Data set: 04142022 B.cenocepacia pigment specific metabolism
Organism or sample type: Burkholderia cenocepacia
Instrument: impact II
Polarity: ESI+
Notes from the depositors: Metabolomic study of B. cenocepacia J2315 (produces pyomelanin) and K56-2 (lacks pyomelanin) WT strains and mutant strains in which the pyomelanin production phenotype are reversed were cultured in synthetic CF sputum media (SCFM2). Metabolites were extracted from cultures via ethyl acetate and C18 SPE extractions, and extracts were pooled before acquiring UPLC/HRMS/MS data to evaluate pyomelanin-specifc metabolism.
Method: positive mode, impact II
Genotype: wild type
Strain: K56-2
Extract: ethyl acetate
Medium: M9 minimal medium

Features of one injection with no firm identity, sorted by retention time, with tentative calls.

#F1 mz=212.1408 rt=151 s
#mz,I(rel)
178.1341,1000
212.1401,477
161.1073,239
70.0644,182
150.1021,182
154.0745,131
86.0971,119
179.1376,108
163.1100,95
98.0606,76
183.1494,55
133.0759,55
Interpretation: Fragments with one fitting formula: 150.1021 C8H12N3+, 98.0606 C5H8NO+, 86.0971 C5H12N+, 70.0644 C4H8N+. Ranked ion formulas (unconfirmed): C10H18N3O2+, score 0.15.

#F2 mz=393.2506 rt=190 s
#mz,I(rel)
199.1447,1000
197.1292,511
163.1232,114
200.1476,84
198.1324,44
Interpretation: Possibly a dimer of the ion at 197.1292. Ranked ion formulas (unconfirmed): C20H33N4O4+, score 0.13.

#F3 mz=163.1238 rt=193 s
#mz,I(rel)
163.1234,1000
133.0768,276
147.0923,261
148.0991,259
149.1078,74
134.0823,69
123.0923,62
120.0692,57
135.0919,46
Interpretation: Ion C10H15N2+, likely [M+H]+ of C10H14N2; structure open. Estimated probability 0.74.
Fragment ions: 123.0923 C7H11N2+; 133.0768 C8H9N2+; 135.0919 C8H11N2+; 147.0923 C9H11N2+; 148.0991 C9H12N2+•; 149.1078 C9H13N2+; 163.1234 precursor

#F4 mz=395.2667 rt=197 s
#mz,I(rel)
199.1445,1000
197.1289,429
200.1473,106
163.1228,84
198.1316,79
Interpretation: Ion formula probably C20H35N4O4+. Estimated probability 0.82.
Fragment ions: 163.1228 C10H15N2+; 197.1289 C10H17N2O2+; 199.1445 C10H19N2O2+

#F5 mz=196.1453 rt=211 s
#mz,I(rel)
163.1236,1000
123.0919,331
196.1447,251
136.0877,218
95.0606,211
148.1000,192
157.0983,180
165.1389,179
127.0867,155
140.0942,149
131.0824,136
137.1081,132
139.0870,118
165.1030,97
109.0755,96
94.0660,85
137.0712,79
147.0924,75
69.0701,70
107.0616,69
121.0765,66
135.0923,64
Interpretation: Ion C10H18N3O+, likely [M+H]+ of C10H17N3O; structure open. Estimated probability 0.77.
Fragment ions: 69.0701 C5H9+; 94.0660 C6H8N+; 95.0606 C5H7N2+; 109.0755 C6H9N2+; 121.0765 C7H9N2+; 123.0919 C7H11N2+; 127.0867 C6H11N2O+; 135.0923 C8H11N2+; 136.0877 C7H10N3+; 137.0712 C7H9N2O+; 137.1081 C8H13N2+; 139.0870 C7H11N2O+; 147.0924 C9H11N2+; 148.1000 C9H12N2+•; 165.1030 C9H13N2O+; 196.1447 precursor

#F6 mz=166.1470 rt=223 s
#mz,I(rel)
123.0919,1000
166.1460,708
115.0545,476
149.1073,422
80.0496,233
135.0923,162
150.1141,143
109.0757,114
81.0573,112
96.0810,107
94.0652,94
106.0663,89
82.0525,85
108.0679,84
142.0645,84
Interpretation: Fragments with one fitting formula: 123.0919 C7H11N2+, 109.0757 C6H9N2+, 96.0810 C6H10N+, 94.0652 C6H8N+.

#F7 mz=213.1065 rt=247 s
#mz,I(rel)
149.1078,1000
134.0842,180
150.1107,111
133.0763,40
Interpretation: Ion formula probably C10H17N2OS+. Estimated probability 0.60.
Fragment ions: 133.0763 C8H9N2+; 134.0842 C8H10N2+•; 149.1078 C9H13N2+

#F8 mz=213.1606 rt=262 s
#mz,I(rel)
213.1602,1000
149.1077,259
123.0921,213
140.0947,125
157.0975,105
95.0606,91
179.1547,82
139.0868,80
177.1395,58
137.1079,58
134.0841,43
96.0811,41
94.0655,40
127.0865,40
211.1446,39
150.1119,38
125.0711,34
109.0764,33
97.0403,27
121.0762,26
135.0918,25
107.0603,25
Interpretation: Ion formula probably C11H21N2O2+. Estimated probability 0.70.
Fragment ions: 94.0655 C6H8N+; 95.0606 C5H7N2+; 96.0811 C6H10N+; 97.0403 C4H5N2O+; 107.0603 C6H7N2+; 109.0764 C6H9N2+; 123.0921 C7H11N2+; 125.0711 C6H9N2O+; 127.0865 C6H11N2O+; 134.0841 C8H10N2+•; 135.0918 C8H11N2+; 137.1079 C8H13N2+; 139.0868 C7H11N2O+; 149.1077 C9H13N2+; 157.0975 C7H13N2O2+; 177.1395 C11H17N2+; 213.1602 precursor

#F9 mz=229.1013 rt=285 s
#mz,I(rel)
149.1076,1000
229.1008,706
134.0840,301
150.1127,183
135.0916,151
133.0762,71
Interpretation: Fragments with one fitting formula: 135.0916 C8H11N2+. Ranked ion formulas (unconfirmed): C10H17N2O2S+, score 0.34.

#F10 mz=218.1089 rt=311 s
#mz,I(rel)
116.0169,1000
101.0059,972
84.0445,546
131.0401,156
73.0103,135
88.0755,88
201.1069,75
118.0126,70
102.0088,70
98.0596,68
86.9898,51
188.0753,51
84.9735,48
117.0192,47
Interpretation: No annotation.

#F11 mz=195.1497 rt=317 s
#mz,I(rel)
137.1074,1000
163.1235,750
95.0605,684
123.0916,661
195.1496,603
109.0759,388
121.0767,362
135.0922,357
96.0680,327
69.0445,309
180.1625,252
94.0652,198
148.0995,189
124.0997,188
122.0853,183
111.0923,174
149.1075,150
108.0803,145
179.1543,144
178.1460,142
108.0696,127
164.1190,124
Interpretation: Ion formula probably C11H19N2O+. Estimated probability 0.87.
Fragment ions: 69.0445 C3H5N2+; 94.0652 C6H8N+; 95.0605 C5H7N2+; 108.0803 C7H10N+; 109.0759 C6H9N2+; 111.0923 C6H11N2+; 121.0767 C7H9N2+; 123.0916 C7H11N2+; 135.0922 C8H11N2+; 137.1074 C8H13N2+; 148.0995 C9H12N2+•; 149.1075 C9H13N2+; 163.1235 C10H15N2+; 178.1460 C11H18N2+•; 195.1496 precursor

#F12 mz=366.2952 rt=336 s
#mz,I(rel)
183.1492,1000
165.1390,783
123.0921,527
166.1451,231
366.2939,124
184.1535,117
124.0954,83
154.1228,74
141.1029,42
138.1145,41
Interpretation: Fragments with one fitting formula: 165.1390 C10H17N2+, 123.0921 C7H11N2+.

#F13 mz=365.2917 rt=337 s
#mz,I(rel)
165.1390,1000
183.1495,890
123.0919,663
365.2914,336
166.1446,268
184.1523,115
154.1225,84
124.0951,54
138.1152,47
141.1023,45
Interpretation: Possibly a dimer of the ion at 183.1495. Fragments with one fitting formula: 165.1390 C10H17N2+, 123.0919 C7H11N2+. Ranked ion formulas (unconfirmed): C20H37N4O2+, score 0.44.

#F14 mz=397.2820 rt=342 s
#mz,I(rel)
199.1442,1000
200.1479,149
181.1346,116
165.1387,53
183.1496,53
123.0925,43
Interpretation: Ion formula probably C20H37N4O4+. Estimated probability 0.76.
Fragment ions: 123.0925 C7H11N2+; 165.1387 C10H17N2+; 181.1346 C10H17N2O+; 183.1496 C10H19N2O+; 199.1442 C10H19N2O2+

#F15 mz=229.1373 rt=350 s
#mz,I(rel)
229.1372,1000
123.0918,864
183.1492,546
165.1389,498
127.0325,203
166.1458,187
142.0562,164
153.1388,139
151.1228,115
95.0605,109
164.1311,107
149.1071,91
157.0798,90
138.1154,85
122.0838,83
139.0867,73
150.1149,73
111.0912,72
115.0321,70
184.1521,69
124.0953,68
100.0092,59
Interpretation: Ranked ion formulas (unconfirmed): C11H21N2OS+, score 0.56. The first would be C11H20N2OS as [M+H]+. Assuming C11H21N2OS+: assigned ions: 183.1492 C10H19N2O+, 165.1389 C10H17N2+, 157.0798 C7H13N2S+, 153.1388 C9H17N2+, 151.1228 C9H15N2+, 149.1071 C9H13N2+, 139.0867 C7H11N2O+, 127.0325 C5H7N2S+, 123.0918 C7H11N2+, 115.0321 C4H7N2S+, 111.0912 C6H11N2+, 95.0605 C5H7N2+.

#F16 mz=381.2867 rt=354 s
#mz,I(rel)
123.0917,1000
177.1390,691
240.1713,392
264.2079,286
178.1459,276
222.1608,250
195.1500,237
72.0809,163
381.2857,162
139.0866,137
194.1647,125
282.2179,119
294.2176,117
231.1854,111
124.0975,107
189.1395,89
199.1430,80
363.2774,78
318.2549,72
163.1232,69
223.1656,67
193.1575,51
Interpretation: Ion formula probably C20H37N4O3+. Estimated probability 0.53.
Fragment ions: 72.0809 C4H10N+; 123.0917 C7H11N2+; 139.0866 C7H11N2O+; 163.1232 C10H15N2+; 177.1390 C11H17N2+; 178.1459 C11H18N2+•; 189.1395 C12H17N2+; 194.1647 C11H20N3+; 195.1500 C11H19N2O+; 199.1430 C10H19N2O2+; 222.1608 C12H20N3O+; 231.1854 C15H23N2+; 240.1713 C12H22N3O2+; 264.2079 C15H26N3O+; 282.2179 C15H28N3O2+; 294.2176 C16H28N3O2+; 318.2549 C19H32N3O+; 363.2774 C20H35N4O2+; 381.2857 precursor

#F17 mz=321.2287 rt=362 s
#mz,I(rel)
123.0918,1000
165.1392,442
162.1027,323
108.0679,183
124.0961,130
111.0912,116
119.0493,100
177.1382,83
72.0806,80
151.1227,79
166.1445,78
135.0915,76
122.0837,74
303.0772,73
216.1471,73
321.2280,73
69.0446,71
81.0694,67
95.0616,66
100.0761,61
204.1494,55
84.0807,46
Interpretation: Ion C17H29N4O2+, likely [M+H]+ of C17H28N4O2; structure open. Estimated probability 0.77.
Fragment ions: 69.0446 C3H5N2+; 72.0806 C4H10N+; 81.0694 C6H9+; 84.0807 C5H10N+; 100.0761 C5H10NO+; 108.0679 C6H8N2+•; 111.0912 C6H11N2+; 119.0493 C8H7O+; 123.0918 C7H11N2+; 135.0915 C8H11N2+; 151.1227 C9H15N2+; 162.1027 C9H12N3+; 165.1392 C10H17N2+; 177.1382 C11H17N2+; 204.1494 C12H18N3+; 321.2280 precursor

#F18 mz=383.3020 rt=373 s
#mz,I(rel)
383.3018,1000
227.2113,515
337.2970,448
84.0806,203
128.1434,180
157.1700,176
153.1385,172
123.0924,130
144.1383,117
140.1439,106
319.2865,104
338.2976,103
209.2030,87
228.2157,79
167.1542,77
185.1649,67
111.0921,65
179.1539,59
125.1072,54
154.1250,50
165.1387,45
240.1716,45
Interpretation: Ion formula probably C20H39N4O3+. Estimated probability 0.59.
Fragment ions: 84.0806 C5H10N+; 111.0921 C6H11N2+; 123.0924 C7H11N2+; 125.1072 C7H13N2+; 128.1434 C8H18N+; 140.1439 C9H18N+; 144.1383 C8H18NO+; 153.1385 C9H17N2+; 157.1700 C9H21N2+; 165.1387 C10H17N2+; 167.1542 C10H19N2+; 179.1539 C11H19N2+; 185.1649 C10H21N2O+; 227.2113 C13H27N2O+; 319.2865 C19H35N4+; 337.2970 C19H37N4O+; 383.3018 precursor

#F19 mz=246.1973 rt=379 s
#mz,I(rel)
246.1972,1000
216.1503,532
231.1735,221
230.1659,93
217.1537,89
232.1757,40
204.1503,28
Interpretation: Ion formula probably C15H24N3+. Estimated probability 0.83.
Fragment ions: 204.1503 C12H18N3+; 216.1503 C13H18N3+; 230.1659 C14H20N3+; 231.1735 C14H21N3+•; 246.1972 precursor

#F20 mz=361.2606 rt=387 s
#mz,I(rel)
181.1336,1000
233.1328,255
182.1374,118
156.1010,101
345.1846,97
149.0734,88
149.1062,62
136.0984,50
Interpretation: Ion formula probably C20H33N4O2+. Estimated probability 0.72.
Fragment ions: 149.1062 C9H13N2+; 156.1010 C8H14NO2+; 181.1336 C10H17N2O+

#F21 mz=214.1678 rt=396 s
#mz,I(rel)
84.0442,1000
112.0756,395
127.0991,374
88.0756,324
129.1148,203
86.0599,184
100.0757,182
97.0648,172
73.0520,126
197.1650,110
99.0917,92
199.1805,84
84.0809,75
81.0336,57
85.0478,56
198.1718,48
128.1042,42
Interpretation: Fragments with one fitting formula: 99.0917 C5H11N2+.

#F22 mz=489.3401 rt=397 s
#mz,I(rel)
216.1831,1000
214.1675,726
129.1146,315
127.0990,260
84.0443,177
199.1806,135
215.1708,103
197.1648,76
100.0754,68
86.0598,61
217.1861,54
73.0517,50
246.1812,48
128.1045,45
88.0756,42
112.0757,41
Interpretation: Fragments with one fitting formula: 86.0598 C4H8NO+, 84.0443 C4H6NO+.
